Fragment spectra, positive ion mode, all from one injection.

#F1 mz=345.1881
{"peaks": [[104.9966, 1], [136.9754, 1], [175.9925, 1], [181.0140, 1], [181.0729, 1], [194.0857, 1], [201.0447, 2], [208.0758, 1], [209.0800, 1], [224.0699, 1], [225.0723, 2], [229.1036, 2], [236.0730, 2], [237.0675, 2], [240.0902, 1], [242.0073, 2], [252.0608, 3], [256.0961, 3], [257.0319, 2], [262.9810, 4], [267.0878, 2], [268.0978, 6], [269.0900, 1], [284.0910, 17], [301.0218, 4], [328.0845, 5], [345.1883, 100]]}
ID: Tentative composition C15H30NaO7+. Another ion of the same compound would help confirm this. RT 0.5 min.

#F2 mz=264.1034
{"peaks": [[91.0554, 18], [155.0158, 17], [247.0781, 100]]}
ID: Neutral losses: NH3 to 247.0781. Candidate ion formulas, none certain: C14H18NO2S+ 0.27; C14H15FNO3+ 0.10. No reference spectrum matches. RT 0.6 min.

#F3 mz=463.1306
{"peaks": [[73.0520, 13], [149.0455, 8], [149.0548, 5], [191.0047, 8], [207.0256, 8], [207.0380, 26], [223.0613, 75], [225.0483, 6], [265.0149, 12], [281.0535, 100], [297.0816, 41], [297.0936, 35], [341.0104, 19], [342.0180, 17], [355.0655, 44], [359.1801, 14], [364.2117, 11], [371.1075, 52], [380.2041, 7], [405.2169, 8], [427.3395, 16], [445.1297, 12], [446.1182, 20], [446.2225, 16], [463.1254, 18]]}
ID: Likely siloxane background ion. RT 2.0 min.

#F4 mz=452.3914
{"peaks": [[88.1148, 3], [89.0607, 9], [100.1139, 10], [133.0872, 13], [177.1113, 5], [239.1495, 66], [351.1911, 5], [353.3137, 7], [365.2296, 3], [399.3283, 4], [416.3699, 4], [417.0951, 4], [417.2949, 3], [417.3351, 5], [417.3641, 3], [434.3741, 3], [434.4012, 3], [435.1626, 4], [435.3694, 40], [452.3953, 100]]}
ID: Likely formula C24H50O6 ([M+NH4]+, ion C24H54NO6+). This scan alone may not settle the call. RT 2.8 min.
Structure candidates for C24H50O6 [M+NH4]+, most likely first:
CCCCCCCCCCCCCCOCCOCCOCCOCCOCCO, p=0.41
CCCCCCCCCCCCC(C)OCCOCCOCCOCCOCCO (in silico), p=0.05
not listed, p=0.54

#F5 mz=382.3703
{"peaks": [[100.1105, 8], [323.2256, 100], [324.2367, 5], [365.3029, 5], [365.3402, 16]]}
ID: Tentative composition C24H48NO2+. RT 3.1 min.

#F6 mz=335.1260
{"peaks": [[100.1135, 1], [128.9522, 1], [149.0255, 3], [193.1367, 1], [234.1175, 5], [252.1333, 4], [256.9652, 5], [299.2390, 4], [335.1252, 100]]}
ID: Composition C19H20NaO4+; not identified further. Another ion of the same compound would help confirm this. RT 3.8 min.

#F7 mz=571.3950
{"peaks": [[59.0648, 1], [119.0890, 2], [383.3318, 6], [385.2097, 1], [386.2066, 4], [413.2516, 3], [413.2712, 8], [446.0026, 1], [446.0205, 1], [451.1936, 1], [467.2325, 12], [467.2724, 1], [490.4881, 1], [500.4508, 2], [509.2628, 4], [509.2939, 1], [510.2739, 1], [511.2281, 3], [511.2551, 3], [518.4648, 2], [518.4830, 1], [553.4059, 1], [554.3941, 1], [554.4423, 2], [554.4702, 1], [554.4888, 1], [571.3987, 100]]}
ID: Tentative composition C33H56NaO6+. Another ion of the same compound would help confirm this. RT 4.2 min.

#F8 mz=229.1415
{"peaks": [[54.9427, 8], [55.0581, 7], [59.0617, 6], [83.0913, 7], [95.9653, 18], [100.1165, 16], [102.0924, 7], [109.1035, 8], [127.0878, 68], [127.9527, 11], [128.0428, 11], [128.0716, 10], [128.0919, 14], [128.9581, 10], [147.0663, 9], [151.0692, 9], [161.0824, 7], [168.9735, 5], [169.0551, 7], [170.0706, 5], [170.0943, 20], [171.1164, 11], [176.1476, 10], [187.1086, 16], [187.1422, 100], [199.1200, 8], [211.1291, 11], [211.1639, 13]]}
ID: Formula: undetermined. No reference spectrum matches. RT 5.1 min.

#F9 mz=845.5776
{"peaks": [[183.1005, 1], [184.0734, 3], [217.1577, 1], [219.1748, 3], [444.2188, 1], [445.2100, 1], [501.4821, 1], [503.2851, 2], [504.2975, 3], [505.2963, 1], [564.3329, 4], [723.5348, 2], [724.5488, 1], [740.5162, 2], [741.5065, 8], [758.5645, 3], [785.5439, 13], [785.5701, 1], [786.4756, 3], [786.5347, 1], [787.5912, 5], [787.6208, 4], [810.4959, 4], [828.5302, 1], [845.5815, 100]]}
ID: Tentative composition C48H82N2O8P+. Another ion of the same compound would help confirm this. RT 5.2 min.

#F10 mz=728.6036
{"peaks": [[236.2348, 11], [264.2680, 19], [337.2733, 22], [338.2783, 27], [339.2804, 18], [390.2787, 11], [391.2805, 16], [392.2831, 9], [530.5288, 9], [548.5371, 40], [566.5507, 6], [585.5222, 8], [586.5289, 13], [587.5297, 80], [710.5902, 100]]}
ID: Likely formula C42H81NO8 ([M+H]+, ion C42H82NO8+). RT 6.7 min.

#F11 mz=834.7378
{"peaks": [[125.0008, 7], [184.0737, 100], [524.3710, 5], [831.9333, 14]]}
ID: Fragment formulas: 184.0737 C5H15NO4P+, 125.0008 C2H6O4P+. Likely formula C47H97N2O6P ([M+NH4]+, ion C47H101N3O6P+). RT 6.8 min.

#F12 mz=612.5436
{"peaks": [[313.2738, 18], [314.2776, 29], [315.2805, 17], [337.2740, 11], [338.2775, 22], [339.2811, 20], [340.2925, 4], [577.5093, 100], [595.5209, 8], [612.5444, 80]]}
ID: Neutral losses: H2O + NH3 to 577.5093. Candidate ion formulas, none certain: C39H70N3O2+ 0.53. Under C39H70N3O2+: main product ions: 577.5093 C39H65N2O+, 339.2811 C23H35N2+. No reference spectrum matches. RT 7.5 min.

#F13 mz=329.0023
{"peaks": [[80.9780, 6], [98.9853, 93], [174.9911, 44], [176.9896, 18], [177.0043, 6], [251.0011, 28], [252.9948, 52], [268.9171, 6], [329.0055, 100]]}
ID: Formula: undetermined. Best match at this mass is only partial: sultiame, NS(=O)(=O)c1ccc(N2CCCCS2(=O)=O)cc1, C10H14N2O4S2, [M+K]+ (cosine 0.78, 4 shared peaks). RT 8.6 min.

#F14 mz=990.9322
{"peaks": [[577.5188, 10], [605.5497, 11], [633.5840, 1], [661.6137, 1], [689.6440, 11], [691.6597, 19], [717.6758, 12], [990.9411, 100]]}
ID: Tentative composition C63H122NO6+. RT 11.8 min.

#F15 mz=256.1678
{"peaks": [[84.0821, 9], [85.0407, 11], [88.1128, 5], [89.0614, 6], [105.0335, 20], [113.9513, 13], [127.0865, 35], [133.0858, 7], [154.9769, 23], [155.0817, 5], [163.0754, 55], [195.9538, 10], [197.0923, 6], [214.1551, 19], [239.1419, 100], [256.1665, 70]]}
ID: Neutral losses: NH3 to 239.1419. Low-mass fragments fit 88.1128 C5H14N+, 85.0407 C3H5N2O+. Formula: undetermined. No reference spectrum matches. RT 12.8 min.

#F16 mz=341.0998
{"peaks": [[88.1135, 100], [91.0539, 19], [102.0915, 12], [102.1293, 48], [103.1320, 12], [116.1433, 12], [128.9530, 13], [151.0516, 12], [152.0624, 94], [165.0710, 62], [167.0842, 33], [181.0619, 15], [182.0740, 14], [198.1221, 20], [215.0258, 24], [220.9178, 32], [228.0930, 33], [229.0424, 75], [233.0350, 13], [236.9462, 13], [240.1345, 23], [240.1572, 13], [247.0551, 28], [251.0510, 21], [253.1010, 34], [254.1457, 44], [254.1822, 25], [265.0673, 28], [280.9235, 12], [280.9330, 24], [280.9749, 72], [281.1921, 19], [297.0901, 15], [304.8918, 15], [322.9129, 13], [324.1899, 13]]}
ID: Low-mass fragments fit 116.1433 C7H18N+, 91.0539 C7H7+. Formula: undetermined. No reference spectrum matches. RT 14.2 min.

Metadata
Sample metadata: method: reversed-phase LC-MS, positive mode, QTOF; run type: pooled QC
Data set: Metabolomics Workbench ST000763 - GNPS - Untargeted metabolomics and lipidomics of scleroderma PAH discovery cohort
